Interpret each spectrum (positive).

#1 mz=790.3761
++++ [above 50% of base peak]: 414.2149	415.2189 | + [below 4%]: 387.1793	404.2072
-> Best ion formula, uncertain: C44H56NO12+. Another ion of the same compound would help confirm this. Eluted at 0.6 min.
Peak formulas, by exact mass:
  414.2149 C20H32NO8+
  415.2189 C17H35O11+

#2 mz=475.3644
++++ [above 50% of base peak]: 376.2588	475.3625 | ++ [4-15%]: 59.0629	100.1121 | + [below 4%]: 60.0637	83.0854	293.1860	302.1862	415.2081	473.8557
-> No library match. Candidate ion formulas, none certain: C27H47N4O3+ (75% of fragment height). Small ions: 100.1121 C6H14N+. Eluted at 0.6 min.

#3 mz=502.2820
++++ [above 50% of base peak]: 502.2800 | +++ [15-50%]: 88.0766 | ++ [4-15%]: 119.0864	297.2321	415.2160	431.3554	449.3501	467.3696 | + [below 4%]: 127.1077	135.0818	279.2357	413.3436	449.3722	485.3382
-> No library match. No formula scored well. Small ions: 135.0818 C9H11O+, 119.0864 C9H11+, 88.0766 C4H10NO+. Eluted at 0.7 min.

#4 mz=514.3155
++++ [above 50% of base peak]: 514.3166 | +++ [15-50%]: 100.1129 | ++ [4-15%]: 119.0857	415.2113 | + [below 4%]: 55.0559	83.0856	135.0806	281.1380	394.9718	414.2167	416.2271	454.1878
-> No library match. Candidate ion formulas, none certain: C30H44NO6+ (78% of fragment height). Under C30H44NO6+: fragment formulas: 415.2113 C24H31O6+, 281.1380 C15H21O5+, 135.0806 C9H11O+, 119.0857 C9H11+, 100.1129 C6H14N+, 83.0856 C6H11+. Eluted at 0.7 min.

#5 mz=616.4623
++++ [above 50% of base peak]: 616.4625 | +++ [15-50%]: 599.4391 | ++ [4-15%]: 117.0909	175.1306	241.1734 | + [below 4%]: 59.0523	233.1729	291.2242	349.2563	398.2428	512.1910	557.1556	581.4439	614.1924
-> [M+NH4]+ of C30H62O11; best candidate, uncertain: PPG (10), CC(O)COC(C)COC(C)COC(C)COC(C)COC(C)COC(C)COC(C)COC(C)COC(C)CO. This scan alone may not settle the call. Eluted at 0.7 min.
Structure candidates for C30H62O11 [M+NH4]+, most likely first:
  PPG (10), CC(O)COC(C)COC(C)COC(C)COC(C)COC(C)COC(C)COC(C)COC(C)COC(C)CO, p=0.62
  CC(O)COC(C)COC(C)COC(C)COC(C)COCC(C)OCC(C)OCC(C)OCC(C)OCC(C)O, p=0.10
  other, p=0.28
Peak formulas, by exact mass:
  117.0909 C6H13O2+
  599.4391 C30H63O11+ (NH3 lost)
  616.4625 C30H66NO11+ precursor

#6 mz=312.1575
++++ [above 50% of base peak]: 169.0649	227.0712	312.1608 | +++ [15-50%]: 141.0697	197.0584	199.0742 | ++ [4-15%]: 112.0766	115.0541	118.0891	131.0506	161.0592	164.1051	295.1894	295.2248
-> Likely Piperettine, O=C(C=CC=CC=Cc1ccc2c(c1)OCO2)N1CCCCC1 (C19H21NO3, [M+H]+). Eluted at 0.8 min.
Structure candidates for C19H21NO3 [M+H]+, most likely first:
  Piperettine, O=C(C=CC=CC=Cc1ccc2c(c1)OCO2)N1CCCCC1, p=0.71
  other, p=0.29
Peak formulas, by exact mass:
  112.0766 C6H10NO+ (piece *C(=O)N1CCCCC1)
  115.0541 C9H7+
  141.0697 C11H9+
  161.0592 C10H9O2+
  169.0649 C12H9O+
  199.0742 C13H11O2+ (piece *C=CC=CC=Cc1ccc2c(c1)OCO2)
  227.0712 C14H11O3+ (piece *C(=O)C=CC=CC=Cc1ccc2c(c1)OCO2)
  312.1608 C19H22NO3+ precursor

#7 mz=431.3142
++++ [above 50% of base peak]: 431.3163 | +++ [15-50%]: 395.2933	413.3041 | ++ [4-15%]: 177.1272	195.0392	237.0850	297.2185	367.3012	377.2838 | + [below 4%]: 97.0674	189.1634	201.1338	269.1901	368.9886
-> Composition C27H43O4+; not identified further. This scan alone may not settle the call. Eluted at 0.8 min.
Peak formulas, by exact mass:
  177.1272 C12H17O+
  189.1634 C14H21+
  269.1901 C19H25O+
  367.3012 C26H39O+ (CH2O2 + H2O lost)
  377.2838 C27H37O+ (3 H2O lost)
  395.2933 C27H39O2+ (2 H2O lost)
  413.3041 C27H41O3+ (H2O lost)
  431.3163 C27H43O4+ precursor

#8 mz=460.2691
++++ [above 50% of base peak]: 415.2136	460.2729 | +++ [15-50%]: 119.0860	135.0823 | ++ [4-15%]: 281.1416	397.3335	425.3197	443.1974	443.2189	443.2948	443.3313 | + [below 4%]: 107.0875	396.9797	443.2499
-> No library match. No formula scored well. Precursor loses C2H7N to 415.2136. Small ions: 119.0860 C9H11+. Eluted at 0.8 min.

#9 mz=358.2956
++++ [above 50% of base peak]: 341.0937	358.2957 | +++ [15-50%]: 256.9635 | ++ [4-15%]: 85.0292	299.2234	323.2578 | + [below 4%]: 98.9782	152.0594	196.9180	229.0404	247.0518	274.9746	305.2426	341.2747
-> Composition C20H40NO4+; not identified further. Eluted at 0.8 min.

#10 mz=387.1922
++++ [above 50% of base peak]: 331.1310	387.1919 | +++ [15-50%]: 175.0150	314.1224	370.1870 | ++ [4-15%]: 83.0508	105.0708	231.0773	258.0619	275.0671	313.1301 | + [below 4%]: 227.0448	257.0577	313.1122
-> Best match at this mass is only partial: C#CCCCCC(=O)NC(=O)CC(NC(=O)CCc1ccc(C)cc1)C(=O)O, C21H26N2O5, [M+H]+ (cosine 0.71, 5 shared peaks). Candidate ion formulas, none certain: C21H27N2O5+ (70% of fragment height). Precursor loses C4H8 to 331.1310. Small ions: 105.0708 C8H9+. Eluted at 0.8 min.

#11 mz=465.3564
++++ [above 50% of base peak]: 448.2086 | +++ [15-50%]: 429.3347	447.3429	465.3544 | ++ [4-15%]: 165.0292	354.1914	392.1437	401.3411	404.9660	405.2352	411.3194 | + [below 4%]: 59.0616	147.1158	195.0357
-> Best ion formula, uncertain: C28H49O5+. This scan alone may not settle the call. Much of the strong signal is not assigned to this ion. Eluted at 0.8 min.

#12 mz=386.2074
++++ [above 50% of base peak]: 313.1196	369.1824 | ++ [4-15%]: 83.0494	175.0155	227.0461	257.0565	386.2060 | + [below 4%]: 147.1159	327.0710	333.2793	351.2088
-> Best ion formula, uncertain: C19H33NO5P+. Eluted at 0.9 min.
Peak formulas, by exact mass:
  83.0494 C5H7O+
  175.0155 C6H8O4P+
  227.0461 C10H12O4P+
  257.0565 C11H14O5P+
  313.1196 C15H22O5P+ (C4H11N lost)
  369.1824 C19H30O5P+ (NH3 lost)
  386.2060 C19H33NO5P+ precursor

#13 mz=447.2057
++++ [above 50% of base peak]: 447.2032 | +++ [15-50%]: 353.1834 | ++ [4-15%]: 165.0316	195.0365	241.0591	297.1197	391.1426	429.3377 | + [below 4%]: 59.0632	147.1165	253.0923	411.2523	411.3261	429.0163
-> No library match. No formula scored well. Precursor loses C4H8 to 391.1426. Small ions: 147.1165 C11H15+. Eluted at 0.9 min.

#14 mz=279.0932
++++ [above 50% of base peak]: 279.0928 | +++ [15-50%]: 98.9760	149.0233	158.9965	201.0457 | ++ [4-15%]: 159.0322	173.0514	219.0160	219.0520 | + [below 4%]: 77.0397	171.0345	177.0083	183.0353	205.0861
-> Triphenylphosphine oxide, O=P(c1ccccc1)(c1ccccc1)c1ccccc1 or a close isomer (C18H15OP, [M+H]+). Eluted at 0.9 min.

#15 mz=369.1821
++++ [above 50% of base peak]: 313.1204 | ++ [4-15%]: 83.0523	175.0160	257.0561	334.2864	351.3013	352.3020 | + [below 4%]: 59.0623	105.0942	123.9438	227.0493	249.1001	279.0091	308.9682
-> Best ion formula, uncertain: C21H25N2O4+. This scan alone may not settle the call. Eluted at 0.9 min.
Peak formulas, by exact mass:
  257.0561 C13H9N2O4+
  313.1204 C17H17N2O4+ (C4H8 lost)

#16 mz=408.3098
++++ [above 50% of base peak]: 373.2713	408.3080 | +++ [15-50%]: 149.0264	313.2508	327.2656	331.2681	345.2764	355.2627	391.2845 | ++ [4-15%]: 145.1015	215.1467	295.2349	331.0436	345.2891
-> Composition C24H42NO4+; not identified further. Eluted at 0.9 min.

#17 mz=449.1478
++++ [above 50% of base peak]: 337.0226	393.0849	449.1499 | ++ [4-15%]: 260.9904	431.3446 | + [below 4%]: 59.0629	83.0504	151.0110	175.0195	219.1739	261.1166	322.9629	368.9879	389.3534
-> Best ion formula, uncertain: C19H31O8P2+. This scan alone may not settle the call. Eluted at 1.0 min.
Structure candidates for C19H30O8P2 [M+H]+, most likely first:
  CC(C)(C)c1ccc(OP2(=O)OCC3(COP(=O)(O)OC3)CO2)c(C(C)(C)C)c1, p=0.32
  other, p=0.68
Peak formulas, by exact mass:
  337.0226 C11H15O8P2+
  393.0849 C15H23O8P2+ (C4H8 lost)
  449.1499 C19H31O8P2+ precursor

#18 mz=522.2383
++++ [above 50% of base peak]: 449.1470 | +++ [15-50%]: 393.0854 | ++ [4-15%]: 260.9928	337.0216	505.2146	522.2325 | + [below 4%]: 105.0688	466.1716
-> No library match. Candidate ion formulas, none certain: C23H40NO10S+ (100% of fragment height). Eluted at 1.0 min.

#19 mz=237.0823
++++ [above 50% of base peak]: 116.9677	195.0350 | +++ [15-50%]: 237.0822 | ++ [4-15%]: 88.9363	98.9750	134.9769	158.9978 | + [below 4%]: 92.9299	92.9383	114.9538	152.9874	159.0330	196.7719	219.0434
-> Likely calcium adduct ion: CaC8H21O3S+. Eluted at 1.0 min.

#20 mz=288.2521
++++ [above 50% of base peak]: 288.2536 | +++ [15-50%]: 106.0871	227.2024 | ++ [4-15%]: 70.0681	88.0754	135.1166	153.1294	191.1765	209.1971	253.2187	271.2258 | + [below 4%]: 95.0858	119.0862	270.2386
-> [M+H]+ of C16H33NO3; probably Lauryl diethanolamide, CCCCCCCCCCCC(=O)N(CCO)CCO or a near isomer. Eluted at 1.0 min.
Structure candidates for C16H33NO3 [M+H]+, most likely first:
  Lauryl diethanolamide, CCCCCCCCCCCC(=O)N(CCO)CCO, p=0.88
  other, p=0.12
Peak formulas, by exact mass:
  88.0754 C4H10NO+
  95.0858 C7H11+
  106.0871 C4H12NO2+
  119.0862 C9H11+
  135.1166 C10H15+
  227.2024 C14H27O2+ (C2H7NO lost)
  271.2258 C16H31O3+ (NH3 lost)
  288.2536 C16H34NO3+ precursor

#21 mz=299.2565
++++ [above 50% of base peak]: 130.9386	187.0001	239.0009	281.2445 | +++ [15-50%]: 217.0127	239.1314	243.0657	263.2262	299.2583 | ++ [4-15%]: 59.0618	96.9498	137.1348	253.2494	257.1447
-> Best ion formula, uncertain: C18H35O3+. Much of the strong signal is not assigned to this ion. Eluted at 1.0 min.

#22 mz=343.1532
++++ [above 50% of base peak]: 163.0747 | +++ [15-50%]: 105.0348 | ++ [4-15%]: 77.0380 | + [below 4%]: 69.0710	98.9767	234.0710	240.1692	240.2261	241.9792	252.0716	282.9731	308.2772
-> [M+H]+ of C20H22O5; best candidate, uncertain: Di(propylene glycol) dibenzoate, CC(COCC(C)OC(=O)c1ccccc1)OC(=O)c1ccccc1. Eluted at 1.0 min.
Structure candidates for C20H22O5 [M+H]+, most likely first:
  Di(propylene glycol) dibenzoate, CC(COCC(C)OC(=O)c1ccccc1)OC(=O)c1ccccc1, p=0.68
  2-(2-benzoyloxypropoxy)propyl benzoate, CC(COC(=O)c1ccccc1)OCC(C)OC(=O)c1ccccc1, p=0.09
  3-(3-benzoyloxypropoxy)propyl benzoate, O=C(OCCCOCCCOC(=O)c1ccccc1)c1ccccc1, p=0.08
  2-(1-benzoyloxypropan-2-yloxy)propyl benzoate, CC(COC(=O)c1ccccc1)OC(C)COC(=O)c1ccccc1, p=0.08
  other, p=0.07
Peak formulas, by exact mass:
  77.0380 C6H5+
  105.0348 C7H5O+
  163.0747 C10H11O2+

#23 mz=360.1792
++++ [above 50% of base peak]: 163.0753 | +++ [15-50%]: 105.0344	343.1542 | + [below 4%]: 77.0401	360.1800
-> [M+NH4]+ of C20H22O5; a weak lead is Di(propylene glycol) dibenzoate, CC(COCC(C)OC(=O)c1ccccc1)OC(=O)c1ccccc1 or something close to it. Eluted at 1.0 min.
Structure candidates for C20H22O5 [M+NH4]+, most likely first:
  Di(propylene glycol) dibenzoate, CC(COCC(C)OC(=O)c1ccccc1)OC(=O)c1ccccc1, p=0.40
  3-(3-benzoyloxypropoxy)propyl benzoate, O=C(OCCCOCCCOC(=O)c1ccccc1)c1ccccc1, p=0.08
  2-(2-benzoyloxypropoxy)propyl benzoate, CC(COC(=O)c1ccccc1)OCC(C)OC(=O)c1ccccc1, p=0.04
  2-(1-benzoyloxypropan-2-yloxy)propyl benzoate, CC(COC(=O)c1ccccc1)OC(C)COC(=O)c1ccccc1, p=0.03
  other, p=0.45
Peak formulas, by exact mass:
  105.0344 C7H5O+
  163.0753 C10H11O2+
  343.1542 C20H23O5+ (NH3 lost)
  360.1800 C20H26NO5+ precursor

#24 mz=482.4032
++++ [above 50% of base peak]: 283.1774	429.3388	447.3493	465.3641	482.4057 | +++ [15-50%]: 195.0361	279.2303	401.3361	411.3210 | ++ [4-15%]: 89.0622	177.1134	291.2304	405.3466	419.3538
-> Best ion formula, uncertain: C25H56NO7+. This scan alone may not settle the call. Eluted at 1.0 min.

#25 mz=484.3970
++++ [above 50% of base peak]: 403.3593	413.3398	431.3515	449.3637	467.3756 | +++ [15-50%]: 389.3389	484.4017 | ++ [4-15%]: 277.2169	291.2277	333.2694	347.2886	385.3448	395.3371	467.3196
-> Best ion formula, uncertain: C28H54NO5+. Eluted at 1.0 min.
Peak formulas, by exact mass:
  385.3448 C27H45O+ (CH9NO4 lost)
  403.3593 C27H47O2+ (CH7NO3 lost)
  413.3398 C28H45O2+ (H9NO3 lost)
  431.3515 C28H47O3+ (2 H2O + NH3 lost)
  449.3637 C28H49O4+ (H2O + NH3 lost)
  467.3756 C28H51O5+ (NH3 lost)
  484.4017 C28H54NO5+ precursor

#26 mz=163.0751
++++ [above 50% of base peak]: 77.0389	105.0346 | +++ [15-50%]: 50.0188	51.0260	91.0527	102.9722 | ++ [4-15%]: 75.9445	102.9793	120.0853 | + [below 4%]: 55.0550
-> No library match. Candidate ion formulas, none certain: C10H11O2+ (43% of fragment height). Under C10H11O2+: fragments: 105.0346 C7H5O+, 77.0389 C6H5+. Eluted at 1.0 min.

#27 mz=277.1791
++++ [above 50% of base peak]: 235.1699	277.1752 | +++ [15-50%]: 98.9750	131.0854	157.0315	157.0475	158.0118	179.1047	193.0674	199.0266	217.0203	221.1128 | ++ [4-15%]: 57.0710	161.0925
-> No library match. No formula scored well. Precursor loses C2H2O to 235.1699. Small ions: 131.0854 C10H11+, 57.0710 C4H9+. Eluted at 1.0 min.

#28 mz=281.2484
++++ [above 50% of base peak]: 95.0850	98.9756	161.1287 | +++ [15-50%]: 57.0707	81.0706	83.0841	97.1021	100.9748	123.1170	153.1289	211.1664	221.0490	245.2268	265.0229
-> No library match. No formula scored well. Precursor loses 2 H2O to 245.2268. Small ions: 123.1170 C9H15+, 97.1021 C7H13+, 81.0706 C6H9+, 57.0707 C4H9+. Eluted at 1.0 min.

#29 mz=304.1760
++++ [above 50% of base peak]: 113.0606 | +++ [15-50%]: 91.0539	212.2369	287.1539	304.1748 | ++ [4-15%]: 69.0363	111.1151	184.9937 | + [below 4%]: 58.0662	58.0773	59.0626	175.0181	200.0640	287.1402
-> Likely C=C(C)C(=O)OCCOCCOCCOC(=O)C(=C)C (C14H22O6, [M+NH4]+). This scan alone may not settle the call. Eluted at 1.0 min.
Structure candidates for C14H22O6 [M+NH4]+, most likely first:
  C=C(C)C(=O)OCCOCCOCCOC(=O)C(=C)C, p=0.75
  other, p=0.25
Peak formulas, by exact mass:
  91.0539 C7H7+
  113.0606 C6H9O2+ (piece *CCOC(=O)C(=C)C)
  304.1748 C14H26NO6+ precursor

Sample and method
Organism or sample type: Homo sapiens
Run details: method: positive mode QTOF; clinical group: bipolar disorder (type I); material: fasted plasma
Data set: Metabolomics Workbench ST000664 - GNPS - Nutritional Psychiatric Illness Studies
